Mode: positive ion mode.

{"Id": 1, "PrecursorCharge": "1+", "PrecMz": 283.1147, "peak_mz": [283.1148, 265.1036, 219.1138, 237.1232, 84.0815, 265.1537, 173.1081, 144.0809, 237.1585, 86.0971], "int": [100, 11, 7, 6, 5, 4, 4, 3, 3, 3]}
Precursor loses H2O to 265.1036. Small ions: 144.0809 C10H10N+. It comes off at 205 s.

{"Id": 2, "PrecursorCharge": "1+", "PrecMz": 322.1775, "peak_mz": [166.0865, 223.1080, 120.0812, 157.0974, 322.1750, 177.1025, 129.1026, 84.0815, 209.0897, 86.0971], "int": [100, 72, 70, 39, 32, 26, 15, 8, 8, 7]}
[M+H]+ of C16H23N3O4; probably Val-Gly-Phe, CC(C)C(N)C(=O)NCC(=O)NC(Cc1ccccc1)C(=O)O or a near isomer. Likely class: Polypeptides. Confidence 0.73. It comes off at 206 s.
Chance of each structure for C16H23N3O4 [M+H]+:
Val-Gly-Phe, CC(C)C(N)C(=O)NCC(=O)NC(Cc1ccccc1)C(=O)O 0.73
something else 0.27
Annotated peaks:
84.0815 = C5H10N+
86.0971 = C5H12N+
120.0812 = C8H10N+
129.1026 = C6H13N2O+ loss of C10H11NO3
157.0974 = C7H13N2O2+ loss of C9H11NO2
166.0865 = C9H12NO2+ loss of C7H12N2O2
177.1025 = C10H13N2O+ loss of C6H11NO3
223.1080 = C11H15N2O3+ loss of C5H9NO
322.1750 = C16H24N3O4+ (precursor)

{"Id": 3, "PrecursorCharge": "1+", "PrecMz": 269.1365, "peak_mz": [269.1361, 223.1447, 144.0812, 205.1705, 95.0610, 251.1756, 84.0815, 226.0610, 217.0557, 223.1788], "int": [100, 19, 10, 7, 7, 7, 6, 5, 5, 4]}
Small ions: 144.0812 C10H10N+, 95.0610 C5H7N2+, 84.0815 C5H10N+. Possible markers: 84.0815 (lysine or pipecolate immonium). It comes off at 206 s.

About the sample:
Source: Mus musculus
Instrument: Q Exactive
Study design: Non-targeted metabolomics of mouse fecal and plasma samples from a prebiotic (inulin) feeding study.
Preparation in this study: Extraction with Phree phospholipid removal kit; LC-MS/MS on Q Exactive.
Extract: Phree phospholipid removal kit
Treatment: inulin prebiotic
Material: feces
Study: Plasma and Fecal Samples
Repository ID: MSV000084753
